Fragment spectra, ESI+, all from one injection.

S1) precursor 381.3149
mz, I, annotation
60.0813, 17, 
67.0546, 12, C5H7+
69.0703, 9, C5H9+
79.0546, 11, C6H7+
81.0701, 40, C6H9+
83.0857, 10, C6H11+
85.0286, 33, 
91.0543, 14, C7H7+
93.0698, 23, C7H9+
95.0855, 31, C7H11+
105.0699, 23, C8H9+
107.0857, 25, C8H11+
109.1012, 23, C8H13+
119.0856, 33, C9H11+
121.1013, 15, C9H13+
133.1012, 23, C10H13+
135.1166, 15, C10H15+
145.1012, 15, C11H13+
147.1171, 9, C11H15+
159.1170, 24, C12H15+
161.1328, 37, C12H17+
199.1480, 8, C15H19+
213.0760, 11, 
213.1643, 11, C16H21+
253.1955, 11, C19H25+
299.1389, 13, 
363.3051, 15, C27H39+ loss of H2O
381.3159, 100, C27H41O+ precursor
Annotation: Best ion formula, uncertain: C27H41O+. May be an in-source fragment. (p = 0.70). Eluted at 268 s.

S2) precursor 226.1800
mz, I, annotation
55.0549, 5, C4H7+
67.0548, 7, C5H7+
69.0703, 5, C5H9+
71.0861, 7, C5H11+
81.0700, 35, C6H9+
83.0859, 32, C6H11+
84.9598, 27, 
93.0702, 5, C7H9+
95.0854, 24, C7H11+
97.0650, 5, C6H9O+
97.1015, 21, C7H13+
107.0860, 19, C8H11+
110.0966, 5, C7H12N+
111.0806, 7, C7H11O+
121.1019, 13, C9H13+
124.1123, 5, C8H14N+
143.9974, 20, 
162.0076, 56, 
163.1483, 37, C12H19+ loss of CH5NO2
173.1320, 5, C13H17+ loss of 2 H2O + NH3
180.0182, 5, 
180.1746, 84, C12H22N+ loss of CH2O2
181.1593, 15, C12H21O+ loss of CH3NO
190.1594, 5, C13H20N+ loss of 2 H2O
198.1852, 4, C12H24NO+ loss of CO
208.1705, 14, C13H22NO+ loss of H2O
209.1538, 4, C13H21O2+ loss of NH3
226.1802, 100, C13H24NO2+ precursor
Annotation: Best ion formula, uncertain: C13H24NO2+. (p = 0.80). Eluted at 258 s.

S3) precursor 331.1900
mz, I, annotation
81.0700, 7, C6H9+
93.0699, 5, C7H9+
95.0855, 4, C7H11+
97.0647, 4, C6H9O+
107.0856, 7, C8H11+
109.1013, 7, C8H13+
121.0649, 21, C8H9O+
121.1014, 5, C9H13+
122.0270, 17, 
133.1014, 6, C10H13+
135.1169, 5, C10H15+
145.1015, 5, C11H13+
147.0805, 10, C10H11O+
147.1172, 4, C11H15+
149.0601, 4, C9H9O2+
149.0963, 4, C10H13O+
159.1167, 5, C12H15+
161.1328, 5, C12H17+
164.0376, 7, 
173.0965, 7, C12H13O+
255.2107, 13, 
256.2179, 7, 
267.1743, 13, C19H23O+ loss of CH2O2 + H2O
271.1691, 5, C18H23O2+ loss of C2H4O2
287.1635, 7, C18H23O3+ loss of C2H4O
295.1689, 4, C20H23O2+ loss of 2 H2O
313.1795, 9, C20H25O3+ loss of H2O
331.1904, 100, C20H27O4+ precursor
Annotation: C20H27O4+; most likely C20H26O4 as [M+H]+. No structure assigned. (p = 0.87). Eluted at 261 s.
Structure candidates for C20H26O4 [M+H]+, most likely first: CC12CCC(=O)C=C1CCC1C2C(=O)CC2(C)C(C(=O)O)CCC12 (in silico), p=0.17; CC12C=CC(=O)CC1=CCC1C2CCC2(C)C1CCC2(O)C(=O)O, p=0.04; not listed, p=0.79

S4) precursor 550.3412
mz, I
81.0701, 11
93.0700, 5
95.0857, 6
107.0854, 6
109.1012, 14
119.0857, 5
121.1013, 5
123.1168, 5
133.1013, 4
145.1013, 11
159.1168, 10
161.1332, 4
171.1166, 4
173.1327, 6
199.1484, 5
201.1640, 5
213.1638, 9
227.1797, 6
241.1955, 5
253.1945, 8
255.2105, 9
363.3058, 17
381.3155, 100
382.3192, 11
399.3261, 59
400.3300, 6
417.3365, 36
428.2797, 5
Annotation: C27H52NO8S+; most likely C27H48O8S as [M+NH4]+. No structure assigned. Eluted at 264 s.

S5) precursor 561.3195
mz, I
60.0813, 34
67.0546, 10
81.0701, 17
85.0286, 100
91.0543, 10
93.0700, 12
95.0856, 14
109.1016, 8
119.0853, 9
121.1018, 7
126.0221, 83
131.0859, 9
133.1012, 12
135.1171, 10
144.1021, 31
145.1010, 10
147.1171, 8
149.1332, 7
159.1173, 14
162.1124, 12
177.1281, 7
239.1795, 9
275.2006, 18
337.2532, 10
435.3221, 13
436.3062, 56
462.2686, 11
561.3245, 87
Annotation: Low-mass fragments fit 162.1124 C7H16NO3+, 159.1173 C12H15+, 149.1332 C11H17+, 147.1171 C11H15+, 145.1010 C11H13+, 144.1021 C7H14NO2+, 135.1171 C10H15+, 133.1012 C10H13+, 131.0859 C10H11+, 121.1018 C9H13+, 119.0853 C9H11+, 109.1016 C8H13+, 95.0856 C7H11+, 93.0700 C7H9+, 91.0543 C7H7+, 85.0286 C4H5O2+, 81.0701 C6H9+, 67.0546 C5H7+, 60.0813 C3H10N+. Formula candidates: C27H49N2O8S+ (score 0.23, explains 100%). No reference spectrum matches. Eluted at 265 s.

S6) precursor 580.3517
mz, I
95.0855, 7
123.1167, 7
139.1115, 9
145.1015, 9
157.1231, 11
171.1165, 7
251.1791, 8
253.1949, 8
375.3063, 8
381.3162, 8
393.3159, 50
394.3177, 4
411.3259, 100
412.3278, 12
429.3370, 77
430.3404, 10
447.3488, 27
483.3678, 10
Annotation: Low-mass fragments fit 171.1165 C13H15+, 157.1231 C9H17O2+, 145.1015 C11H13+, 123.1167 C9H15+, 95.0855 C7H11+. Formula candidates: C28H56NO7P2+ (score 0.40, explains 96%). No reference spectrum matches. Eluted at 267 s.

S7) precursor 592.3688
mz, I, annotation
60.0813, 15, C3H10N+
73.0287, 4, C3H5O2+
81.0699, 4, C6H9+
85.0285, 100, C4H5O2+
86.0964, 4, C5H12N+
141.0183, 14, C6H5O4+
144.1021, 5, C7H14NO2+
180.1020, 10, C10H14NO2+
237.2218, 4, C16H29O+
339.2527, 7, C20H35O4+
343.1649, 11, 
344.1732, 13, 
416.3372, 49, C23H46NO5+
417.3396, 6, 
592.3704, 28, C29H54NO11+ precursor
Annotation: C29H54NO11+; most likely C29H53NO11 as [M+H]+. No structure assigned. Likely class: Fatty Acyls. (p = 0.82). Eluted at 269 s.
Structure candidates for C29H53NO11 [M+H]+, most likely first: C[N+](C)(C)CC(CC(=O)[O-])OC(=O)CCCCCCCCCCCCCCCOC1OC(C(=O)O)C(O)C(O)C1O (in silico), p=0.17; not listed, p=0.83

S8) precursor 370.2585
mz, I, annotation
67.0546, 16, C5H7+
81.0700, 24, C6H9+
91.0545, 13, C7H7+
93.0699, 20, C7H9+
95.0856, 19, C7H11+
99.0803, 14, C6H11O+
105.0700, 19, C8H9+
107.0857, 13, C8H11+
119.0857, 16, C9H11+
121.1013, 12, C9H13+
131.0856, 21, C10H11+
145.1011, 21, C11H13+
161.0961, 18, C11H13O+
171.1172, 16, C13H15+
183.1171, 18, C14H15+
201.1275, 23, C14H17O+
215.1434, 30, 
227.1800, 15, C17H23+
229.1963, 14, 
245.1902, 22, C17H25O+
271.2045, 29, C19H27O+ loss of CH9NO4
273.1847, 15, C18H25O2+ loss of C2H11NO3
281.1891, 37, C20H25O+ loss of H11NO4
299.2003, 100, C20H27O2+ loss of H9NO3
300.2053, 13, 
317.2107, 50, C20H29O3+ loss of 2 H2O + NH3
327.1937, 14, 
335.2224, 15, C20H31O4+ loss of H2O + NH3
Annotation: Likely Prostaglandin E2, CCCCCC(O)C=CC1C(O)CC(=O)C1CC=CCCCC(=O)O or a close isomer (C20H32O5, [M+NH4]+). Likely class: Fatty Acyls. (p = 0.82). Eluted at 270 s.
Structure candidates for C20H32O5 [M+NH4]+, most likely first: Prostaglandin E2, CCCCCC(O)C=CC1C(O)CC(=O)C1CC=CCCCC(=O)O, p=0.48; CCCCCC=CCC1C(=O)CC(O)C1C=CC(O)CCCC(=O)O, p=0.09; not listed, p=0.43

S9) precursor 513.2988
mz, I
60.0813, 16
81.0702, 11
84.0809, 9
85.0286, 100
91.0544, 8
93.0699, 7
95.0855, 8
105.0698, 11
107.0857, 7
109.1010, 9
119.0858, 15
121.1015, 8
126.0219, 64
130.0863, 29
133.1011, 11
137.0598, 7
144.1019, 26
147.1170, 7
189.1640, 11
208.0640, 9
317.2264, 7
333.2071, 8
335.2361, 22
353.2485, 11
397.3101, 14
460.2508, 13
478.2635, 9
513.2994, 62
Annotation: Formula candidates: C26H45N2O6S+ (score 0.87, explains 96%). If C26H45N2O6S+: assigned ions: 478.2635 C26H40NO5S+, 460.2508 C26H38NO4S+, 333.2071 C20H29O4+, 208.0640 C7H14NO4S+, 189.1640 C14H21+, 147.1170 C11H15+, 144.1019 C7H14NO2+, 137.0598 C8H9O2+, 133.1011 C10H13+, 130.0863 C6H12NO2+, 126.0219 C2H8NO3S+, 121.1015 C9H13+, 119.0858 C9H11+, 109.1010 C8H13+, 107.0857 C8H11+, 105.0698 C8H9+, 95.0855 C7H11+, 93.0699 C7H9+, 91.0544 C7H7+, 85.0286 C4H5O2+, 84.0809 C5H10N+, 81.0702 C6H9+, 60.0813 C3H10N+. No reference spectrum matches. Eluted at 259 s.

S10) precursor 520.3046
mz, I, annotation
86.0963, 3, C5H12N+
95.0856, 3, C7H11+
107.0855, 3, C8H11+
119.0857, 3, C9H11+
126.0220, 15, C2H8NO3S+
128.0175, 17, C5H6NOS+
147.1168, 3, C11H15+
148.0040, 27, C2H7NNaO3S+
157.1008, 2, C12H13+
159.1173, 4, C12H15+
197.1334, 3, 
211.1478, 2, C16H19+
215.1430, 2, C15H19O+
227.1431, 2, 
320.2451, 3, 
338.2571, 9, C22H35NaO+•
339.2623, 3, 
357.2420, 3, C18H38NaO3S+
393.9219, 2, 
395.2552, 2, 
456.3084, 27, C26H43NNaO4+ loss of CH4OS
457.3097, 3, 
465.2675, 17, C26H41O5S+ loss of CH6NNa
466.2795, 11, 
467.2815, 3, 
473.2947, 2, 
484.2508, 3, 
520.3076, 100, C27H47NNaO5S+ precursor
Annotation: Best ion formula, uncertain: C27H47NNaO5S+. A better scan would help confirm this. (p = 0.68). Eluted at 260 s.

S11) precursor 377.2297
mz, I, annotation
315.1924, 1, C18H28NaO3+ loss of C2H6O2
341.2101, 1, 
359.2196, 14, C20H32NaO4+ loss of H2O
360.2235, 2, 
377.2302, 100, C20H34NaO5+ precursor
Annotation: [M+Na]+ of C20H34O5; best candidate, uncertain: dinoprost, CCCCCC(O)C=CC1C(O)CC(O)C1CC=CCCCC(=O)O. Likely class: Fatty Acyls. (p = 0.68). Eluted at 263 s.
Structure candidates for C20H34O5 [M+Na]+, most likely first: dinoprost, CCCCCC(O)C=CC1C(O)CC(O)C1CC=CCCCC(=O)O, p=0.68; 5-F2c-IsoP, CCCCCC=CCC1C(O)CC(O)C1C=CC(O)CCCC(=O)O, p=0.05; CCCCCC1C(=O)CC(O)C1C=CC(O)CCCCCCC(=O)O, p=0.04; CCC(O)C=CC1C(O)CC(O)C1CC=CCCCCCCC(=O)O, p=0.04; not listed, p=0.19

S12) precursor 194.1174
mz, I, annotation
58.0657, 16, C3H8N+
107.0489, 3, C7H7O+ loss of C4H9NO
135.0441, 51, C8H7O2+ loss of C3H9N
194.1177, 100, C11H16NO2+ precursor
Annotation: [M]+ of C11H16NO2; best candidate, uncertain: (4-carboxyphenyl)methyl-trimethylazanium, C[N+](C)(C)Cc1ccc(C(=O)O)cc1. (p = 0.57). Eluted at 262 s.
Structure candidates for C11H16NO2 [M]+, most likely first: (4-carboxyphenyl)methyl-trimethylazanium, C[N+](C)(C)Cc1ccc(C(=O)O)cc1, p=0.57; (3-carboxyphenyl)methyl-trimethylazanium, C[N+](C)(C)Cc1cccc(C(=O)O)c1, p=0.06; not listed, p=0.37

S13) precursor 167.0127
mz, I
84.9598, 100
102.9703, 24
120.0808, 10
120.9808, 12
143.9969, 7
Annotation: Likely calcium adduct ion: CaC5H7N2O2+. (p = 0.86). Eluted at 267 s.

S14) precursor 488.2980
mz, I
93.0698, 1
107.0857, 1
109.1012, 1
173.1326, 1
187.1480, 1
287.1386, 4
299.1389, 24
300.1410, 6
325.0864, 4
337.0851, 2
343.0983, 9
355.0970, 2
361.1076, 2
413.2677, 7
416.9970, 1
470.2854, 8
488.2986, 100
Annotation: Best ion formula, uncertain: C26H43NNaO6+. Eluted at 269 s.

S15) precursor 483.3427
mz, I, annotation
76.0395, 16, C2H6NO2+
81.0700, 9, C6H9+
95.0856, 9, C7H11+
107.0855, 11, C8H11+
109.1012, 8, C8H13+
121.1013, 8, C9H13+
126.0220, 42, 
133.1013, 9, C10H13+
135.1168, 10, C10H15+
158.0815, 11, C7H12NO3+
159.1168, 11, C12H15+
161.1326, 11, C12H17+
199.1480, 12, C15H19+
201.1643, 11, C15H21+
209.1326, 16, C16H17+
211.1488, 8, C16H19+
213.1642, 14, C16H21+
227.1438, 15, C16H19O+
227.1792, 9, C17H23+
319.2415, 28, C24H31+
337.2526, 49, C24H33O+
339.2665, 9, 
412.2850, 100, C26H38NO3+ loss of H9NO3
413.2881, 12, 
430.2956, 40, C26H40NO4+ loss of 2 H2O + NH3
448.3054, 10, C26H42NO5+ loss of H2O + NH3
464.2815, 19, 
465.2853, 13, 
Annotation: [M+NH4]+ of C26H43NO6; best candidate, uncertain: glycocholic acid, CC(CCC(=O)NCC(=O)O)C1CCC2C3C(O)CC4CC(O)CCC4(C)C3CC(O)C12C. (p = 0.70). Eluted at 269 s.
Structure candidates for C26H43NO6 [M+NH4]+, most likely first: glycocholic acid, CC(CCC(=O)NCC(=O)O)C1CCC2C3C(O)CC4CC(O)CCC4(C)C3CC(O)C12C, p=0.70; glycohyocholic acid, CC(CCC(=O)NCC(=O)O)C1CCC2C3C(O)C(O)C4CC(O)CCC4(C)C3CCC12C, p=0.06; CC(CCC(=O)NCC(=O)O)C1CCC2C3(O)CCC4CC(O)CCC4(C)C3CC(O)C12C, p=0.03; not listed, p=0.21

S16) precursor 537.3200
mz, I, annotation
60.0812, 26, C3H10N+
81.0701, 7, C6H9+
83.0858, 5, C6H11+
85.0286, 100, C4H5O2+
86.0966, 6, C5H12N+
95.0856, 9, C7H11+
109.1012, 7, C8H13+
121.1013, 6, C9H13+
126.0220, 64, C2H8NO3S+
135.1168, 6, C10H15+
144.1020, 21, C7H14NO2+
148.0039, 55, 
149.1324, 5, C11H17+
162.1125, 5, C7H16NO3+
201.1233, 7, C9H17N2O3+
205.1951, 8, C15H25+
223.2060, 7, C15H27O+
268.2270, 6, C16H30NO2+
287.2213, 21, C16H31O4+
358.2049, 10, C18H32NO4S+
376.2158, 7, C18H34NO5S+
395.2555, 8, 
411.3222, 10, C23H43N2O4+
412.3060, 42, C23H42NO5+
413.2658, 8, C21H37N2O6+
484.2489, 6, 
502.2607, 6, 
537.3207, 66, C25H49N2O8S+ precursor
Annotation: C25H49N2O8S+; most likely C25H48N2O8S as [M+H]+. No structure assigned. (p = 0.72). Eluted at 258 s.
Structure candidates for C25H48N2O8S [M+H]+, most likely first: C[N+](C)(C)CC(CC(=O)[O-])OC(=O)CCCCCCCCCCCCCCC(=O)NCCS(=O)(=O)O (in silico), p=0.22; not listed, p=0.78

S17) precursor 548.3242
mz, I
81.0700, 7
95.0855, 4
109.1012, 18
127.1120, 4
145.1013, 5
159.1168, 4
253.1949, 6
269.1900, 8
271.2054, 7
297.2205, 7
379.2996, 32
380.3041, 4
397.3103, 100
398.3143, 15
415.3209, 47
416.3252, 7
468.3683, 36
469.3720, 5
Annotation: Best ion formula, uncertain: C27H50NO8S+. Eluted at 260 s.

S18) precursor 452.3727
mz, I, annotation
69.0702, 4, C5H9+
81.0701, 11, C6H9+
95.0854, 7, C7H11+
105.0698, 4, C8H9+
107.0854, 7, C8H11+
109.1013, 14, C8H13+
119.0855, 4, C9H11+
121.1013, 5, C9H13+
145.1014, 12, C11H13+
147.1167, 5, C11H15+
149.1326, 4, C11H17+
159.1169, 14, C12H15+
173.1334, 7, C13H17+
187.1474, 4, C14H19+
199.1481, 5, C15H19+
201.1646, 4, C15H21+
213.1642, 8, C16H21+
215.1793, 4, C16H23+
227.1798, 7, C17H23+
241.1958, 5, C18H25+
253.1954, 9, 
255.2104, 9, 
363.3052, 11, C27H39+ loss of H11NO4
381.3154, 100, C27H41O+ loss of H9NO3
382.3188, 12, 
399.3263, 36, C27H43O2+ loss of 2 H2O + NH3
400.3297, 5, 
417.3377, 16, C27H45O3+ loss of H2O + NH3
Annotation: C27H50NO4+; most likely C27H46O4 as [M+NH4]+. No structure assigned. Likely class: Steroids and steroid derivatives. (p = 0.97). Eluted at 266 s.
Structure candidates for C27H46O4 [M+NH4]+, most likely first: 3alpha,7alpha,12alpha-trihydroxy-5beta-cholestan-26-al, CC(C=O)CCCC(C)C1CCC2C3C(O)CC4CC(O)CCC4(C)C3CC(O)C12C, p=0.12; 5-Cholestene-3beta,7alpha,12alpha,25-tetrol, CC(CCCC(C)(C)O)C1CCC2C3C(O)C=C4CC(O)CCC4(C)C3CC(O)C12C, p=0.04; CC(CCC(O)C(C)(C)O)C1CCC2C3C(O)CC4CC(=O)CCC4(C)C3CCC12C, p=0.03; not listed, p=0.81

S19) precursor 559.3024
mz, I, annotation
84.0809, 7, C5H10N+
85.0284, 4, C4H5O2+
86.0965, 15, C5H12N+
120.0809, 8, C8H10N+
126.0220, 22, C2H8NO3S+
144.1020, 12, C7H14NO2+
148.0039, 100, 
290.2083, 20, C16H29NNaO2+
319.2422, 8, 
337.2516, 15, 
375.2149, 7, 
398.1977, 4, C18H33NNaO5S+
462.2673, 26, 
559.3062, 40, C25H48N2NaO8S+ precursor
Annotation: C25H48N2NaO8S+; most likely C25H48N2O8S as [M+Na]+. No structure assigned. This ion alone may not settle the call. (p = 0.82). Eluted at 259 s.
